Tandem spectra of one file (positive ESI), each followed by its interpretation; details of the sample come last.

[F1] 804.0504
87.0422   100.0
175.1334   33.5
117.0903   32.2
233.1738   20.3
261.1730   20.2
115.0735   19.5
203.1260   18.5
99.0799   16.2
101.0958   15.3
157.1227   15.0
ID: Fragments with one fitting formula: 117.0903 C6H13O2+, 101.0958 C6H13O+, 99.0799 C6H11O+. No confident formula. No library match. It comes off at 9.1 min.

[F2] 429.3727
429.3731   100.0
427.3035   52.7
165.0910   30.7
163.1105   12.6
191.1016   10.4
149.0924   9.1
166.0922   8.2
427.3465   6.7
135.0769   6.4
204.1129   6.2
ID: Fragments with one fitting formula: 163.1105 C11H15O+. No confident formula. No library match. It comes off at 9.1 min.

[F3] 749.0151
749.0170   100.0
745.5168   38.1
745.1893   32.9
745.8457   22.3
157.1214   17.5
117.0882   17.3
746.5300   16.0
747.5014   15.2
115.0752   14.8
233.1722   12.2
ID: Fragments with one fitting formula: 157.1214 C9H17O2+, 115.0752 C6H11O2+. No confident formula. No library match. It comes off at 9.1 min.

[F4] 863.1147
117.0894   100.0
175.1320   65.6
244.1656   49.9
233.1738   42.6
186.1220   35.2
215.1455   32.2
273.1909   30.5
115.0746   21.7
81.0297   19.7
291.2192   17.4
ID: Fragments with one fitting formula: 115.0746 C6H11O2+. No confident formula. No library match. It comes off at 9.1 min.

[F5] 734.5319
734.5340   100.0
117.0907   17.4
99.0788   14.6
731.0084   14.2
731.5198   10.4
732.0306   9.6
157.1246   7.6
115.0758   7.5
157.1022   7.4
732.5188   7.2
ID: Fragments with one fitting formula: 117.0907 C6H13O2+. No confident formula. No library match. It comes off at 9.1 min.

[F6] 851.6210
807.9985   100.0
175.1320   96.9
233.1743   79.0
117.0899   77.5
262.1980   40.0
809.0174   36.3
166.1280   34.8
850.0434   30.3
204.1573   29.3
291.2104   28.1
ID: No confident formula. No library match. It comes off at 9.1 min.

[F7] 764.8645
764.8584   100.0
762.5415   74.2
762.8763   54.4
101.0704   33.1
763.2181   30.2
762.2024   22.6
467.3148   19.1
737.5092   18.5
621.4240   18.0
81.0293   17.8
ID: Fragments with one fitting formula: 101.0704 C4H9N2O+. No confident formula. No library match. It comes off at 9.1 min.

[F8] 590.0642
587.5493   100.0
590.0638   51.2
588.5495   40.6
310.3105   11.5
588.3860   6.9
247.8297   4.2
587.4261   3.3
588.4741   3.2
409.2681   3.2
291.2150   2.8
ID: Likely inorganic or metal-containing ion. This scan alone may not settle the call. It comes off at 9.2 min.

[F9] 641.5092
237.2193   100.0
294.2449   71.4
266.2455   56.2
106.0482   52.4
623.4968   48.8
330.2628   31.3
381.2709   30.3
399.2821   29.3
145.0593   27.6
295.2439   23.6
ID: Tentative composition C36H69N2O7+. This scan alone may not settle the call. It comes off at 9.2 min.
Fragment ions: 623.4968 = C36H67N2O6+ loss of H2O; 399.2821 = C21H39N2O5+; 330.2628 = C18H36NO4+; 266.2455 = C17H32NO+; 237.2193 = C16H29O+; 145.0593 = C5H9N2O3+
Chance of each structure for C36H68N2O7 [M+H]+: CC(C)CCCCCCCCCCCC(=O)OC(CCCCCCCCCCC(C)C)CC(=O)NCC(=O)NC(CO)C(=O)O 24%; Topostin D (D640), CCCCCCCCCCCCCC(CC(=O)NCC(=O)NC(CO)C(=O)O)OC(=O)CCCCCCCCCCCC(C)C 10%; NAGlySer 15:0/16:0, CCCCCCCCCCCCCCC(=O)OC(CCCCCCCC)CCCCCCC(=O)NCC(=O)NC(CO)C(=O)O 8%; other 58%

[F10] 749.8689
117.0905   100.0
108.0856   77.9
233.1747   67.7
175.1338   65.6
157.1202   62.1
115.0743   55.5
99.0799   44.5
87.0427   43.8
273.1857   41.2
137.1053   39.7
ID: Fragments with one fitting formula: 117.0905 C6H13O2+, 99.0799 C6H11O+. No confident formula. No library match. It comes off at 9.3 min.

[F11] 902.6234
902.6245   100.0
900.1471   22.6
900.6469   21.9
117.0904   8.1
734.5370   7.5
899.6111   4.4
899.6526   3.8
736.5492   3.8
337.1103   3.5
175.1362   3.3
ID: Fragments with one fitting formula: 117.0904 C6H13O2+. No confident formula. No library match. It comes off at 9.3 min.

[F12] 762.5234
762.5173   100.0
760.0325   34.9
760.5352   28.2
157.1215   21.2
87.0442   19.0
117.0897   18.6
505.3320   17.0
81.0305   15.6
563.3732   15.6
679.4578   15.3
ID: Fragments with one fitting formula: 157.1215 C9H17O2+, 87.0442 C4H7O2+. No confident formula. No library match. It comes off at 9.3 min.

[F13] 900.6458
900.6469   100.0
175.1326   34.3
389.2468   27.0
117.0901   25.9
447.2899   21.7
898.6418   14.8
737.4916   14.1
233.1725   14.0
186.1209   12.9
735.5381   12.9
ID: Fragments with one fitting formula: 117.0901 C6H13O2+. No confident formula. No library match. It comes off at 9.3 min.

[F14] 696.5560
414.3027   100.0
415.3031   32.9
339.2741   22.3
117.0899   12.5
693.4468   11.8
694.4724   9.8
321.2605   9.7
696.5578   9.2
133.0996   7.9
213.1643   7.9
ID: Tentative composition C44H74NO5+. It comes off at 9.4 min.

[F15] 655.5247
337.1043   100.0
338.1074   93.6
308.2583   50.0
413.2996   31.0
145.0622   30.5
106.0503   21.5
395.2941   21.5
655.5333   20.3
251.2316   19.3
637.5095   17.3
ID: Tentative composition C37H71N2O7+. It comes off at 9.4 min.

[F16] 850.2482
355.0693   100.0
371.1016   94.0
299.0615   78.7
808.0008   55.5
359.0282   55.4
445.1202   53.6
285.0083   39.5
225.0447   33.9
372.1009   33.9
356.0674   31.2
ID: Likely siloxane background ion. This scan alone may not settle the call. It comes off at 9.5 min.

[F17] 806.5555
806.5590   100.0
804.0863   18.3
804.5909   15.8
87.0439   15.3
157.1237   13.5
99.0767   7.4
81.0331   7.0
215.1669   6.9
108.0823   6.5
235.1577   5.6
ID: Fragments with one fitting formula: 87.0439 C4H7O2+, 81.0331 C5H5O+. No confident formula. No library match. It comes off at 9.5 min.

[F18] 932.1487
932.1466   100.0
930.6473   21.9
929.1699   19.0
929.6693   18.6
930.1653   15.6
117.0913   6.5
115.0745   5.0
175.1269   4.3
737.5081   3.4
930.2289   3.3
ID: Fragments with one fitting formula: 115.0745 C6H11O2+. No confident formula. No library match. It comes off at 9.5 min.

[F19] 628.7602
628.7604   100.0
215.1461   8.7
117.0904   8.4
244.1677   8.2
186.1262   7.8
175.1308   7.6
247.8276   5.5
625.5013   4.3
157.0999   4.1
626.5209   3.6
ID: Likely inorganic or metal-containing ion. This scan alone may not settle the call. It comes off at 9.5 min.

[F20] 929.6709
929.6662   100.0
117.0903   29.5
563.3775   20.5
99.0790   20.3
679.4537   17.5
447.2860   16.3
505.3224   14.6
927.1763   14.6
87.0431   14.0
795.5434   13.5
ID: Fragments with one fitting formula: 117.0903 C6H13O2+, 87.0431 C4H7O2+. No confident formula. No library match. It comes off at 9.6 min.

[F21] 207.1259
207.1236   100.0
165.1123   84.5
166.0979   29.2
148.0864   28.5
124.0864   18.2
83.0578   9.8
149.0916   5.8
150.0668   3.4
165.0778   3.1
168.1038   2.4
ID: No confident formula. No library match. It comes off at 9.6 min.

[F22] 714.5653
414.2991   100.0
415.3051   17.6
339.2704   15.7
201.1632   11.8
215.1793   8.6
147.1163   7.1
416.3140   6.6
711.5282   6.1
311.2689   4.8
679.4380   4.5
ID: Ion C44H76NO6+, likely [M+H]+ of C44H75NO6; structure open. It comes off at 9.6 min.
Fragment ions: 416.3140 = C26H42NO3+; 414.2991 = C26H40NO3+; 201.1632 = C15H21+; 147.1163 = C11H15+

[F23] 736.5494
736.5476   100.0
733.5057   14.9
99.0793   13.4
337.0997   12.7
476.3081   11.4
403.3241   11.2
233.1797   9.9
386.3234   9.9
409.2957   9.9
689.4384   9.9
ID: Tentative composition C44H75NNaO6+. Another ion of the same compound would help confirm this. It comes off at 9.6 min.

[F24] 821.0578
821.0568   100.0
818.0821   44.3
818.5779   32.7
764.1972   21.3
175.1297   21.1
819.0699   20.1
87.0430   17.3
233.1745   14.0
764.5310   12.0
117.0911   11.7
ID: Fragments with one fitting formula: 87.0430 C4H7O2+. No confident formula. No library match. It comes off at 9.6 min.

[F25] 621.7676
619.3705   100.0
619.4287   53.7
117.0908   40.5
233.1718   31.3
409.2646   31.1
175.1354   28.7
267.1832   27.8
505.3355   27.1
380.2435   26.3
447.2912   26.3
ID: Fragments with one fitting formula: 117.0908 C6H13O2+. No confident formula. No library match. It comes off at 9.6 min.

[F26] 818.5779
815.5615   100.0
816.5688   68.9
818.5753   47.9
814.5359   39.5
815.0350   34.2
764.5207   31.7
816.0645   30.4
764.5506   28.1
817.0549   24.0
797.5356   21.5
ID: No confident formula. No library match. It comes off at 9.6 min.

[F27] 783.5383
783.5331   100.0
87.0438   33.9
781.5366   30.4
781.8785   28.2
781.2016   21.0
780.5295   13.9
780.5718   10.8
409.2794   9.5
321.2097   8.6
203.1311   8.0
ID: Fragments with one fitting formula: 87.0438 C4H7O2+. No confident formula. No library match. It comes off at 9.7 min.

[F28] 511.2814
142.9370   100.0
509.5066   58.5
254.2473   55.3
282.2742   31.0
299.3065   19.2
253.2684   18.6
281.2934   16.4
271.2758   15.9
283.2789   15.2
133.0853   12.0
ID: Fragments with one fitting formula: 133.0853 C6H13O3+. No confident formula. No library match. It comes off at 9.7 min.

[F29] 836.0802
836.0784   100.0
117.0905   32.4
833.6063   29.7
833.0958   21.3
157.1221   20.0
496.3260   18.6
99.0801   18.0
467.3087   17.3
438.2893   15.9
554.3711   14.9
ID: Fragments with one fitting formula: 117.0905 C6H13O2+, 99.0801 C6H11O+. No confident formula. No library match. It comes off at 9.7 min.

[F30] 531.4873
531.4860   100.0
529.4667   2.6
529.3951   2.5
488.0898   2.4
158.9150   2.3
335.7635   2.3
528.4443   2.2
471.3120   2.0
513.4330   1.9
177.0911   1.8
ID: Composition C32H64N2NaO2+; not identified further. Another ion of the same compound would help confirm this. It comes off at 9.7 min.

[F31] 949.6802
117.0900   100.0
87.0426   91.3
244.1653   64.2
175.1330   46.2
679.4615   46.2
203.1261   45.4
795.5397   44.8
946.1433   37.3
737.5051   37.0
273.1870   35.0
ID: Fragments with one fitting formula: 117.0900 C6H13O2+. No confident formula. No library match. It comes off at 9.8 min.

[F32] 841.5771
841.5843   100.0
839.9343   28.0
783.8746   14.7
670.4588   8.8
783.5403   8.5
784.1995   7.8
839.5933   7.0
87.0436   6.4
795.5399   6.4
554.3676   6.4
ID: Fragments with one fitting formula: 87.0436 C4H7O2+. No confident formula. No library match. It comes off at 9.9 min.

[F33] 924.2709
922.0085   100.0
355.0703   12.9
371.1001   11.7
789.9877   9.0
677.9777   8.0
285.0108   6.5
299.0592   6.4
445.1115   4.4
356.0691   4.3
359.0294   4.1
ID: Likely siloxane background ion. This scan alone may not settle the call. It comes off at 9.9 min.

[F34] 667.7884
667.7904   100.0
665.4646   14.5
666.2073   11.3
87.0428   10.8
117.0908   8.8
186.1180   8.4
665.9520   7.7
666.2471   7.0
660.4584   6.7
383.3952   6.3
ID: Likely inorganic or metal-containing ion. This scan alone may not settle the call. It comes off at 9.9 min.

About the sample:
Organism: Homo sapiens
Mass spectrometer: maXis
Material: feces
Data set: Danone fermentation study
